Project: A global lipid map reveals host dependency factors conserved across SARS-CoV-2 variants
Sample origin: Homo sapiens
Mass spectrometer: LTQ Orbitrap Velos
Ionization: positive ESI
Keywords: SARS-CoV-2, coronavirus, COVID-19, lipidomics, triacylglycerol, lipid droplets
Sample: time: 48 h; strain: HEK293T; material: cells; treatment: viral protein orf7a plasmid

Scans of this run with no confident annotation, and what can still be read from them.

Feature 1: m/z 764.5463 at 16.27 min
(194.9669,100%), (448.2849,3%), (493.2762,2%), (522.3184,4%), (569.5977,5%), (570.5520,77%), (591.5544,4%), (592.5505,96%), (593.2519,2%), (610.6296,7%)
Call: Ion formula probably C40H79NO10P+. A better scan would help confirm this.

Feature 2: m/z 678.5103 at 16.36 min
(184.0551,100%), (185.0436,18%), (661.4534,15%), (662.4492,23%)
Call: Composition C36H73NO8P+; not identified further. A better scan would help confirm this. Much of the strong signal is not assigned to this ion.

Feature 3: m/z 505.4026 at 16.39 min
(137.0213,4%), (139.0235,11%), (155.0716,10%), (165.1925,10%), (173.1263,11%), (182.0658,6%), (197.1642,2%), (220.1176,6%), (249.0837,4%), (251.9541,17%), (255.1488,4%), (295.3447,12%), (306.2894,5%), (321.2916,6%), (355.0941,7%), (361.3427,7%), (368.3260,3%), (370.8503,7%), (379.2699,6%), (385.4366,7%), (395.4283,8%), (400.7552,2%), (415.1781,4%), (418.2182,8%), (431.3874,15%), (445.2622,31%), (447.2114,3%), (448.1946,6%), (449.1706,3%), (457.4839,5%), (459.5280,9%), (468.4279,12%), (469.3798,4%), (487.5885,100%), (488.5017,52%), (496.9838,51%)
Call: Ion formula probably C30H53N2O4+. A better scan would help confirm this. Much of the strong signal is not assigned to this ion.

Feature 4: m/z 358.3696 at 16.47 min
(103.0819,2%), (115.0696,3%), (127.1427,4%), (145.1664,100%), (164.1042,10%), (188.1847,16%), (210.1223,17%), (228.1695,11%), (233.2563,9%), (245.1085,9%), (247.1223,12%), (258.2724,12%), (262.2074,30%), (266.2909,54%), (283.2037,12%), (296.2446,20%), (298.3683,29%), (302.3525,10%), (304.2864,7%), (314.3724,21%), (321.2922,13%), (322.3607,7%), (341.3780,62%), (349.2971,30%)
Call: Ion formula probably C22H48NO2+. Much of the strong signal is not assigned to this ion.

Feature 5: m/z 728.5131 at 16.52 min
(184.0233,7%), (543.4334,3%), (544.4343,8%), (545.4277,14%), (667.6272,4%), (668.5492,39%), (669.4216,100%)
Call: Ion formula probably C38H74NNaO8P+. The selected precursor is its M+2 isotope peak.

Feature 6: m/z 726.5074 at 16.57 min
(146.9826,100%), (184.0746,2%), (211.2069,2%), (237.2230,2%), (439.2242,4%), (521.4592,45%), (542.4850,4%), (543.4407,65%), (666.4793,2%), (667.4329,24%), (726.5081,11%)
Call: Likely formula C38H74NO8P ([M+Na]+, ion C38H74NNaO8P+). Likely class: Glycerophospholipids. Estimated probability 0.87.
Assigned peaks: 726.5081 = C38H74NNaO8P+ (precursor); 667.4329 = C35H65NaO8P+ (C3H9N lost); 543.4407 = C33H60NaO4+ (C5H14NO4P lost); 521.4592 = C33H61O4+; 146.9826 = C2H5NaO4P+

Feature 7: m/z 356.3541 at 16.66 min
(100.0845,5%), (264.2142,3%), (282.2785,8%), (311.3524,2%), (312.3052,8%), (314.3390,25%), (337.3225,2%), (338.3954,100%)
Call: Composition C22H46NO2+; not identified further. A better scan would help confirm this. Much of the strong signal is not assigned to this ion.

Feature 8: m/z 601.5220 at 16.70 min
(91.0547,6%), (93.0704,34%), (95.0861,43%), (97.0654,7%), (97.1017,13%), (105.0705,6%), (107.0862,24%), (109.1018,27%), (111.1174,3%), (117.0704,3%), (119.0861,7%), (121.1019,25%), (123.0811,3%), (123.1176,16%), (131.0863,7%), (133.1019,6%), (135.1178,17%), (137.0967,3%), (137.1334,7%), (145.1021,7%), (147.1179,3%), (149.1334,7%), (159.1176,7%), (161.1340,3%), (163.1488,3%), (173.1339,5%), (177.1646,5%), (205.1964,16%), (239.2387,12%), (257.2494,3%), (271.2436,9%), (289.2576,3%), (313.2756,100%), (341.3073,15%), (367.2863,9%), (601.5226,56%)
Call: Ion formula probably C39H69O4+.
Assigned peaks: 601.5226 = C39H69O4+ (precursor); 367.2863 = C22H39O4+; 341.3073 = C21H41O3+; 313.2756 = C19H37O3+; 271.2436 = C20H31+; 239.2387 = C16H31O+; 205.1964 = C15H25+; 177.1646 = C13H21+; 173.1339 = C13H17+; 159.1176 = C12H15+; 149.1334 = C11H17+; 145.1021 = C11H13+; 137.1334 = C10H17+; 135.1178 = C10H15+; 133.1019 = C10H13+; 131.0863 = C10H11+; 123.1176 = C9H15+; 121.1019 = C9H13+; 119.0861 = C9H11+; 109.1018 = C8H13+; 107.0862 = C8H11+; 105.0705 = C8H9+; 97.1017 = C7H13+; 97.0654 = C6H9O+; 95.0861 = C7H11+; 93.0704 = C7H9+; 91.0547 = C7H7+

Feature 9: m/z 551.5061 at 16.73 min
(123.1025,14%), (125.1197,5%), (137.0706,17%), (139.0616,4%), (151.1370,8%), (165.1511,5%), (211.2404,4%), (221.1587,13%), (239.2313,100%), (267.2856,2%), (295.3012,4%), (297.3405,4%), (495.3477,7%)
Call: Composition C35H67O4+; not identified further. A better scan would help confirm this. Much of the strong signal is not assigned to this ion.

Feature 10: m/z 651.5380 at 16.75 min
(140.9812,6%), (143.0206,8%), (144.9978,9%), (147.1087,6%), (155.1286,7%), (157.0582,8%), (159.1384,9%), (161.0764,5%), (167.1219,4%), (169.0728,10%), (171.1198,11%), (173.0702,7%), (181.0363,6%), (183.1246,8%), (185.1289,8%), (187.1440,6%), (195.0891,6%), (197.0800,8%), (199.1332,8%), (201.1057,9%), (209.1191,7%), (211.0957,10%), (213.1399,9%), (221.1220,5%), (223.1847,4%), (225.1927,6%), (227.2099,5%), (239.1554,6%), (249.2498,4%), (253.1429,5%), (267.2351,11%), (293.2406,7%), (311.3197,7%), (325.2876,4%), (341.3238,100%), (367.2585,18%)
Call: Ion formula probably C43H71O4+. A better scan would help confirm this. Much of the strong signal is not assigned to this ion.

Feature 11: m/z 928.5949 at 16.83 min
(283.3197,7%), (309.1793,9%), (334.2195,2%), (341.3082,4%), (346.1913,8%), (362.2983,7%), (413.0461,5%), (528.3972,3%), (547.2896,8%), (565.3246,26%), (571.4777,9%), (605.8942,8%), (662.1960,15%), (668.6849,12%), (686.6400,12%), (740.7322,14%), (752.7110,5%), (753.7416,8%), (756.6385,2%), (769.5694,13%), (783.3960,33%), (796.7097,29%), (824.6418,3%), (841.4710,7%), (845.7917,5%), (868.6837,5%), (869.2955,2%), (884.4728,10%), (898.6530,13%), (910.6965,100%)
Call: Ion formula probably C49H87NO13P+.

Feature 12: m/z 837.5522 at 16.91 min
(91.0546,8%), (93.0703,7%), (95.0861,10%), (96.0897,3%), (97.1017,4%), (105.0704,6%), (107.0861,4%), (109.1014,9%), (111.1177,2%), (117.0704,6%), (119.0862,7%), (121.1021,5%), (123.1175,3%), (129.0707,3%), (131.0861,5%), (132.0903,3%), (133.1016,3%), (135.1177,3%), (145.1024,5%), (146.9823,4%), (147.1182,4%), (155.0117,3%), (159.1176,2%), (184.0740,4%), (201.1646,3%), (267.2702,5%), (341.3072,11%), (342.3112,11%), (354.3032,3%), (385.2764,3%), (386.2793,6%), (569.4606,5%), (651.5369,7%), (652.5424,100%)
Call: Composition C46H79NO10P+; not identified further. The selected precursor is its M+1 isotope peak.

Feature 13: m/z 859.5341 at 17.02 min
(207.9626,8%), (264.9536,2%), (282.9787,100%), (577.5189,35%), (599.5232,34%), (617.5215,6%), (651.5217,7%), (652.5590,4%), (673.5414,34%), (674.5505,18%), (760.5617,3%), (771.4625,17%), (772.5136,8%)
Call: Likely the lipid PI 34:1 (C43H81O13P, [M+Na]+). A better scan would help confirm this. Estimated probability 0.75.
Assigned peaks: 577.5189 = C35H70NaO4+

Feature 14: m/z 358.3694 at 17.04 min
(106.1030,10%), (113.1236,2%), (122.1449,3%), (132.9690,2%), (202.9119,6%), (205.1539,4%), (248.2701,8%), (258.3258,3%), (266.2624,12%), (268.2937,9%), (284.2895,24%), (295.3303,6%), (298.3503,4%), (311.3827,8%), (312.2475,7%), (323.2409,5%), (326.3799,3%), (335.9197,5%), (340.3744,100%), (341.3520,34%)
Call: Ion formula probably C22H48NO2+. Much of the strong signal is not assigned to this ion.

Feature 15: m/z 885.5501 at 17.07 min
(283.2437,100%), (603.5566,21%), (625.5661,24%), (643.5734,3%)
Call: Likely the lipid PI 36:2 (C45H83O13P, [M+Na]+). A better scan would help confirm this. Estimated probability 0.72.
Assigned peaks: 283.2437 = C21H31+

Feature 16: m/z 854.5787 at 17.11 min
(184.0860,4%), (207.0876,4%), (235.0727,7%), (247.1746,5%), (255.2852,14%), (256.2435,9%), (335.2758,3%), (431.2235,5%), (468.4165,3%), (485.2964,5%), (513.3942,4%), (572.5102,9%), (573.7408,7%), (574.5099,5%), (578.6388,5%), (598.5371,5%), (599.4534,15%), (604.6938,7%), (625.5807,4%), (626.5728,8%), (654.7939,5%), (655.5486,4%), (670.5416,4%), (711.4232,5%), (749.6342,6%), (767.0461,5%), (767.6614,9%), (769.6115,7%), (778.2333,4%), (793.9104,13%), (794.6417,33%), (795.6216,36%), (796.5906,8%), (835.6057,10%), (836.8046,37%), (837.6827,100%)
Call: Ion formula probably C43H85NO13P+. A better scan would help confirm this. Much of the strong signal is not assigned to this ion.
